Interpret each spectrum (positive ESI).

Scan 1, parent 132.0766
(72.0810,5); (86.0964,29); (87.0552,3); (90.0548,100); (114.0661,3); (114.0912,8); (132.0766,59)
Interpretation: Likely Creatine, CN(CC(=O)O)C(=N)N (C4H9N3O2, [M+H]+). Elutes at 0.3 min.
Peak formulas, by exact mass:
  132.0766 precursor
  90.0548 C3H8NO2+ (CH2N2 lost)
Candidates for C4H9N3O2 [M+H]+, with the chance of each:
  0.88 Creatine, CN(CC(=O)O)C(=N)N
  0.12 none of these

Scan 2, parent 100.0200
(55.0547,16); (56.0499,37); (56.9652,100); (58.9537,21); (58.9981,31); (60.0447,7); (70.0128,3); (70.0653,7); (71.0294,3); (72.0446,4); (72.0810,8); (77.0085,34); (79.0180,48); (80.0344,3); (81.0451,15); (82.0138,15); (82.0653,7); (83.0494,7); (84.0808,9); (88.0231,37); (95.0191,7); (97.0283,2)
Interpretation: No formula scored well. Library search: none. Elutes at 0.2 min.

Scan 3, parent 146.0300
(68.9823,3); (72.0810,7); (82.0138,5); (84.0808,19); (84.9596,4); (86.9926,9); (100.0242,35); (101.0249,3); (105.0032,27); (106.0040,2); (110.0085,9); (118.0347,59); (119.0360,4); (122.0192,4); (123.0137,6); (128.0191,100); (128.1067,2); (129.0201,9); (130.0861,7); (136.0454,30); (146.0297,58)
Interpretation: Probably not a sample metabolite as such: magnesium adduct ion, MgC3H8NO4+. Elutes at 0.2 min.

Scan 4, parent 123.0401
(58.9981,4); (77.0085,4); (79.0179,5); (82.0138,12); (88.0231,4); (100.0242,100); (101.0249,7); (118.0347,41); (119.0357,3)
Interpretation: Probably not a sample metabolite as such: magnesium adduct ion, MgC4H7N2O+. Elutes at 0.2 min.

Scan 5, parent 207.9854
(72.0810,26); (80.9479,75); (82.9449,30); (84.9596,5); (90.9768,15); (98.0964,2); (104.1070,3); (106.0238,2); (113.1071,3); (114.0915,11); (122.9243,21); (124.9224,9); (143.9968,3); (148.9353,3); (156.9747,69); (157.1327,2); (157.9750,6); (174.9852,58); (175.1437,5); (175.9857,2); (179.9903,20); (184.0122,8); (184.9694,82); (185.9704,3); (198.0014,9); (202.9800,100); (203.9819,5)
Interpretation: Likely inorganic or metal-containing ion. Elutes at 0.2 min.

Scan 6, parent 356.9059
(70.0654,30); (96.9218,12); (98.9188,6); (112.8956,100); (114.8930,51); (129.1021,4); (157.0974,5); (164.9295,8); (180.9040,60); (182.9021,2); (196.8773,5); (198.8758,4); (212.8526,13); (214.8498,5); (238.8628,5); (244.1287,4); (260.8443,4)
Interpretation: Likely inorganic or metal-containing ion. Elutes at 0.3 min.

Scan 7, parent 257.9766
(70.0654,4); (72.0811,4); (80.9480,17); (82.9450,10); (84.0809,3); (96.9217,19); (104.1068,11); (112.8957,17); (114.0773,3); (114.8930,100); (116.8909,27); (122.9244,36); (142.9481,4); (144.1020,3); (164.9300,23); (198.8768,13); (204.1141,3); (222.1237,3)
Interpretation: Likely inorganic or metal-containing ion. Elutes at 0.3 min.

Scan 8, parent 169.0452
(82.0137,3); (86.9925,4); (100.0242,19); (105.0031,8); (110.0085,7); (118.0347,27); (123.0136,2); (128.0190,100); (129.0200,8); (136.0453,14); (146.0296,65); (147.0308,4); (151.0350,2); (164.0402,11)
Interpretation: Probably not a sample metabolite as such: magnesium adduct ion, MgC5H9N2O3+. This scan alone may not settle the call. Elutes at 0.2 min.

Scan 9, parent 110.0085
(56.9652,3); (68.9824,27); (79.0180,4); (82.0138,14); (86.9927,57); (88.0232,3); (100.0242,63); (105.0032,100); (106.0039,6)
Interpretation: Probably not a sample metabolite as such: magnesium adduct ion, MgC3H4NO2+. Elutes at 0.2 min.

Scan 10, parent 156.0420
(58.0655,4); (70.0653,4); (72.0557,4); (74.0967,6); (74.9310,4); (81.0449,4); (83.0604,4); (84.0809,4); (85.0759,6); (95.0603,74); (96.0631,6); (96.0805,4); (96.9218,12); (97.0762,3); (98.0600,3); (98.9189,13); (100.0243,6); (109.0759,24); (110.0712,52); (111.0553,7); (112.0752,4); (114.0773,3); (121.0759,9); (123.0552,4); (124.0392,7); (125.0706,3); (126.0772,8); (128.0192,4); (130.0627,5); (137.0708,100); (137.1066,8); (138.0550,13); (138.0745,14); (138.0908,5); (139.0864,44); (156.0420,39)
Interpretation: Likely inorganic or metal-containing ion. This scan alone may not settle the call. Elutes at 0.3 min.

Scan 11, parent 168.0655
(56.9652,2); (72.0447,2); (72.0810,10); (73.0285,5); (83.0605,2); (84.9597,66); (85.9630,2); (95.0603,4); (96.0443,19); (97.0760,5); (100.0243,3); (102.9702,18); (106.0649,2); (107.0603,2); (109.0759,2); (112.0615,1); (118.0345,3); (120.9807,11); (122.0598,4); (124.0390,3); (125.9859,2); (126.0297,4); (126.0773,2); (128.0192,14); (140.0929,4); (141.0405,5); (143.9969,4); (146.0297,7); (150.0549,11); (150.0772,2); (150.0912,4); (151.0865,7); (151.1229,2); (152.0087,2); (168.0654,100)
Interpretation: Tentative composition C8H10NO3+. Elutes at 0.3 min.

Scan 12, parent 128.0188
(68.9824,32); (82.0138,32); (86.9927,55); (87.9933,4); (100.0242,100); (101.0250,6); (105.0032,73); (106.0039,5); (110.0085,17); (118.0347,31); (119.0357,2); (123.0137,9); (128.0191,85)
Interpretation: Probably not a sample metabolite as such: magnesium adduct ion, MgC3H6NO3+. Elutes at 0.2 min.

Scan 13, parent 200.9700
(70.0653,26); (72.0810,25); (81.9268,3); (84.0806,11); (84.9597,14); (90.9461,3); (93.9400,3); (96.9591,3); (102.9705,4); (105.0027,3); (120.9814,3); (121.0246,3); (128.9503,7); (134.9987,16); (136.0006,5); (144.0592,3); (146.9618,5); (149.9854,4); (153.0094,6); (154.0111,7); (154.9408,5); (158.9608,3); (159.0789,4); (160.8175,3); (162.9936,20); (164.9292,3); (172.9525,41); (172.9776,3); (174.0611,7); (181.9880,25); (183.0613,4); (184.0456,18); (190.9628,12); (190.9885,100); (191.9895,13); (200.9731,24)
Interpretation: Likely inorganic or metal-containing ion. This scan alone may not settle the call. Elutes at 0.2 min.

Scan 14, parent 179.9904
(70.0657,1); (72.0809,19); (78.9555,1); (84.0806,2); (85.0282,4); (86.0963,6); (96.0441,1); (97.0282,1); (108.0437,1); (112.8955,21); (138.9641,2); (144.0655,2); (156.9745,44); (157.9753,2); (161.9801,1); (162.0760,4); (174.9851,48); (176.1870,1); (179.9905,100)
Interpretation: Likely inorganic or metal-containing ion. This scan alone may not settle the call. Elutes at 0.2 min.

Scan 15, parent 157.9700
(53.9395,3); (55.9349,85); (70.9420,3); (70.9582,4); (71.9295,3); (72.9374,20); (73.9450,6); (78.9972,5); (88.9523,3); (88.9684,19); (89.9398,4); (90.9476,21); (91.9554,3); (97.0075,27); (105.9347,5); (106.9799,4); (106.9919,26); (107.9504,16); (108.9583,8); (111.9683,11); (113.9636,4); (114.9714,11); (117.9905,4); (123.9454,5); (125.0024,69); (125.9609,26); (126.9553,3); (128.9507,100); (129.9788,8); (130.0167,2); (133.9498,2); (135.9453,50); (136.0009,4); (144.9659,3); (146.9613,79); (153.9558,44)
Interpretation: Likely inorganic or metal-containing ion. Elutes at 0.2 min.

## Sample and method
Species: Homo sapiens
Mass spectrometer: Q Exactive
Preparation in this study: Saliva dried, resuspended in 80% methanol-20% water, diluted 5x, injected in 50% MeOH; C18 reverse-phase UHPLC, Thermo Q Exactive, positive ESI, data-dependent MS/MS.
This injection: extract: 80% methanol; material: saliva; time: waking
Study: SEED - Saliva Dataset
Keywords: saliva, human, SEED
